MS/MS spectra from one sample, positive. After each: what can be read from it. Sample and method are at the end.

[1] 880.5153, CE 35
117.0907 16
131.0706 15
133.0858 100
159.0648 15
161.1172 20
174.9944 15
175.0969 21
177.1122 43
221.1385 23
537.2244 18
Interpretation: Fragments with one fitting formula: 161.1172 C8H17O3+, 131.0706 C6H11O3+, 117.0907 C6H13O2+. The spectrum may be mixed. RT 7.4 min.

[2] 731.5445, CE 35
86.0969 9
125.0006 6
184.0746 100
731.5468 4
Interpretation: Tentative composition C40H77NO8P+. What was isolated is the M+1 isotope of that ion. (p = 0.68) The spectrum may be mixed. RT 7.5 min.

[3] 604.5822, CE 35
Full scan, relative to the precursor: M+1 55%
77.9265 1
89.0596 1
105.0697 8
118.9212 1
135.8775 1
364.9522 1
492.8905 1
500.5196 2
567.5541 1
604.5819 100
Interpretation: Fragments with one fitting formula: 105.0697 C8H9+, 89.0596 C4H9O2+. Commonly read as 89.0596 (polyethylene glycol unit), though other structures fit. Tentative formulas, best first: C43H74N+, score 0.32. RT 7.5 min.

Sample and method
Sample origin: Homo sapiens
MS platform: Obitrap ID-X Tribrid
Clinical group: deceased body donor
Material: tibial bone
Method: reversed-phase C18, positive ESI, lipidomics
Decomposition stage: Skeletonised
Time: 834 days post-mortem
Data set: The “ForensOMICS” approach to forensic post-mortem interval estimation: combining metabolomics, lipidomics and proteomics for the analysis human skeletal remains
